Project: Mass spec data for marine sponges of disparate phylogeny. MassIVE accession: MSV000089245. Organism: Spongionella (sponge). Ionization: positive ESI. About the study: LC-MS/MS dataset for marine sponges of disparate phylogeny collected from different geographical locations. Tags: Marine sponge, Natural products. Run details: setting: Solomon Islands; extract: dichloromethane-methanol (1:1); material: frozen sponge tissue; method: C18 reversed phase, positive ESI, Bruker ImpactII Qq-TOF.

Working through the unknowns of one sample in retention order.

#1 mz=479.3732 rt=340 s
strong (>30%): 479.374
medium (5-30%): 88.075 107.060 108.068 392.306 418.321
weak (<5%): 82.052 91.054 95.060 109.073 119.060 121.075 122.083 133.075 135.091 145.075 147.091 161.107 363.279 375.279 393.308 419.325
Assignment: Fragments with one fitting formula: 107.060 C6H7N2+, 95.060 C5H7N2+, 91.054 C7H7+, 88.075 C4H10NO+.

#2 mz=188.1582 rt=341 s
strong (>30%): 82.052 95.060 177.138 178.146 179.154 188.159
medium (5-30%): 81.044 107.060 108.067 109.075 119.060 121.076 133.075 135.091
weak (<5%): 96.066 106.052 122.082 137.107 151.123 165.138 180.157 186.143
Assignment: Unknown.

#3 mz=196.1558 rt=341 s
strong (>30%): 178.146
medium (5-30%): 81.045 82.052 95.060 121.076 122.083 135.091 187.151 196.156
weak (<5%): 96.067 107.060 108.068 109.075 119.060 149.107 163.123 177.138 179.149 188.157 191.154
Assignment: Neutral losses: H2O to 178.146. Fragments with one fitting formula: 95.060 C5H7N2+, 81.045 C4H5N2+.

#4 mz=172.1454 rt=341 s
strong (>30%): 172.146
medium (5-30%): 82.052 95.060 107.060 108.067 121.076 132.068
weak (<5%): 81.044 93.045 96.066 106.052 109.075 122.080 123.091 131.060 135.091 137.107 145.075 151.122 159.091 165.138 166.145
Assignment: No annotation.

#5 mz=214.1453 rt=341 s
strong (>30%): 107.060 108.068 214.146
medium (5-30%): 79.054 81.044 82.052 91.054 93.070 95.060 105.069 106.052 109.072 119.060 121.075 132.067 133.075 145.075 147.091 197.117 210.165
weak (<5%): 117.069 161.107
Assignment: Fragments with one fitting formula: 93.070 C7H9+, 79.054 C6H7+.

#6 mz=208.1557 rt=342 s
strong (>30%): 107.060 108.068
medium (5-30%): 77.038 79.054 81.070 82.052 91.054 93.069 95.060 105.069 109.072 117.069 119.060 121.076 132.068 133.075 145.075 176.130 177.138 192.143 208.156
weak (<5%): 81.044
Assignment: Formula candidates: C10H18N5+ 0.14. Neutral losses: CH4O to 176.130. Fragments with one fitting formula: 119.060 C7H7N2+, 107.060 C6H7N2+, 95.060 C5H7N2+.

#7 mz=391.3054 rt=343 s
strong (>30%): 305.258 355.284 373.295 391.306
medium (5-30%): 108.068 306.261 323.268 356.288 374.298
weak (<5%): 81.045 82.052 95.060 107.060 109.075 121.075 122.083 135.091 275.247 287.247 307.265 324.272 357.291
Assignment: Formula candidates: C22H39N4O2+ 0.17. Neutral losses: H2O to 373.295, 2 H2O to 355.284.

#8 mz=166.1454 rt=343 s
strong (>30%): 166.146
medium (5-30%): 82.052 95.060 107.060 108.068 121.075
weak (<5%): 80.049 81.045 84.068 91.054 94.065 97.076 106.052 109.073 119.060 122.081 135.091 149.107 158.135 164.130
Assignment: Fragments with one fitting formula: 97.076 C5H9N2+, 95.060 C5H7N2+.

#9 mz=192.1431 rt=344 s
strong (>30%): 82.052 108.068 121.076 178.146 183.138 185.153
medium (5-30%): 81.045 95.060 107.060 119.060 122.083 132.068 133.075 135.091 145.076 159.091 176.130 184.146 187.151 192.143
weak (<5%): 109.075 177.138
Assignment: Unassigned.

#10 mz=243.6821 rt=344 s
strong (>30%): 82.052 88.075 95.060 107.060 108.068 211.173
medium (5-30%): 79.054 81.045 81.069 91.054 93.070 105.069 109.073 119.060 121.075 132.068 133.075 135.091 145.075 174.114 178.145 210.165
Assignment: No annotation.

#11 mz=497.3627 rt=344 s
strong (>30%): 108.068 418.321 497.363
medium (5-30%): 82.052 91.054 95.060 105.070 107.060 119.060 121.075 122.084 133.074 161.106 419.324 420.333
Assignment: Fragments with one fitting formula: 107.060 C6H7N2+, 105.070 C8H9+.

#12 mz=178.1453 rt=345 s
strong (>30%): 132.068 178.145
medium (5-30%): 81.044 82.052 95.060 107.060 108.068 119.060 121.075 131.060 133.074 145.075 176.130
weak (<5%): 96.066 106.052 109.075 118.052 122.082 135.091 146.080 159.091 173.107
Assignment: Fragments with one fitting formula: 107.060 C6H7N2+.

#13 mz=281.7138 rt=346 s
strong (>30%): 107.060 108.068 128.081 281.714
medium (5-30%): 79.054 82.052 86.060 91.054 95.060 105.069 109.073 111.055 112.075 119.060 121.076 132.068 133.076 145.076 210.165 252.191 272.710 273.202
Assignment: Fragments with one fitting formula: 79.054 C6H7+.

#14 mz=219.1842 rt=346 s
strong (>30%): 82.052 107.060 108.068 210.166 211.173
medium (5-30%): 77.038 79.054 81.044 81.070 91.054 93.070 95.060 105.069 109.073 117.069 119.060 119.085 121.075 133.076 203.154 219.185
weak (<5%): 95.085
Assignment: Fragments with one fitting formula: 119.085 C9H11+, 119.060 C7H7N2+, 117.069 C9H9+, 107.060 C6H7N2+, 105.069 C8H9+, 95.060 C5H7N2+, 93.070 C7H9+, 91.054 C7H7+, 81.070 C6H9+, 81.044 C4H5N2+, 79.054 C6H7+, 77.038 C6H5+.

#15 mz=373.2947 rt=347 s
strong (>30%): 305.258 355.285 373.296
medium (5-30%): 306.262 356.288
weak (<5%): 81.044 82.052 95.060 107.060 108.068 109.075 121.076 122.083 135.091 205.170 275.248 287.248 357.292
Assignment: Formula candidates: C22H37N4O+ 0.16. Neutral losses: H2O to 355.285.

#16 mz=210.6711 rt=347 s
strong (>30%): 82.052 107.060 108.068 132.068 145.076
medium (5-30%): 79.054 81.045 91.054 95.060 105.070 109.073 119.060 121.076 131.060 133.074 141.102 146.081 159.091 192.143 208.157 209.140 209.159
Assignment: Not annotated.

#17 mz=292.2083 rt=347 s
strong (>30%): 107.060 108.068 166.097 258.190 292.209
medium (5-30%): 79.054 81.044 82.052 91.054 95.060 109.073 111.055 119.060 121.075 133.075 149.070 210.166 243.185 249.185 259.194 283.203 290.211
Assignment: Fragments with one fitting formula: 95.060 C5H7N2+, 91.054 C7H7+, 81.044 C4H5N2+, 79.054 C6H7+.

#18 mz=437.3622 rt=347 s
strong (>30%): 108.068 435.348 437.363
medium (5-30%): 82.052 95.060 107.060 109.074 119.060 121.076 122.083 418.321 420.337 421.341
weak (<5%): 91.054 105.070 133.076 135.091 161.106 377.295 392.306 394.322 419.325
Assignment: Formula candidates: C28H45N4+ 0.49. Neutral losses: NH3 to 420.337. Fragments with one fitting formula: 107.060 C6H7N2+, 95.060 C5H7N2+.

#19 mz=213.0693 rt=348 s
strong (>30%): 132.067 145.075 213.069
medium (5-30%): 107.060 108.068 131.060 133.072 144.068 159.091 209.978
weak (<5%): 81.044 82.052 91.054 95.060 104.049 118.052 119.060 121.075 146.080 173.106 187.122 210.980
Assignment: Formula candidates: C9H13N2O2S+ 0.58. Top candidate: [M+H]+ of C9H12N2O2S. Assuming C9H13N2O2S+: fragment formulas: 131.060 C8H7N2+, 119.060 C7H7N2+, 107.060 C6H7N2+, 104.049 C7H6N+, 95.060 C5H7N2+, 91.054 C7H7+, 81.044 C4H5N2+.

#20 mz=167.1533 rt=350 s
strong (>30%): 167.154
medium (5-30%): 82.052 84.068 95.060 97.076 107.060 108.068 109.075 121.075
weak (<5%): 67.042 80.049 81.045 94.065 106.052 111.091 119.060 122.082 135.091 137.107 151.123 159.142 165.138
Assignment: Tentative composition C10H19N2+.
Annotated peaks: 80.049 C5H6N+ (C5H13N lost); 81.045 C4H5N2+ (C6H14 lost); 94.065 C6H8N+ (C4H11N lost); 95.060 C5H7N2+ (C5H12 lost); 97.076 C5H9N2+ (C5H10 lost); 109.075 C6H9N2+ (C4H10 lost); 111.091 C6H11N2+ (C4H8 lost); 137.107 C8H13N2+ (C2H6 lost); 151.123 C9H15N2+ (CH4 lost); 167.154 precursor

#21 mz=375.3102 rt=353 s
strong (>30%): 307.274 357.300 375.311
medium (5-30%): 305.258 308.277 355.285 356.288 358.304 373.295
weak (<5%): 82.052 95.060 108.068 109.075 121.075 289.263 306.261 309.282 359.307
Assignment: Tentative composition C22H39N4O+. Another ion of the same compound would help confirm this.
Annotated peaks: 305.258 C19H33N2O+ (C3H6N2 lost); 307.274 C19H35N2O+ (C3H4N2 lost); 357.300 C22H37N4+ (H2O lost); 375.311 precursor

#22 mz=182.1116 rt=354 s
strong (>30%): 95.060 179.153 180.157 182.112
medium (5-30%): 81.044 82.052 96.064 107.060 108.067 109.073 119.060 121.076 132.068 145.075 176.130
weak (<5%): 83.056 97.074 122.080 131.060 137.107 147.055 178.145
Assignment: No annotation.
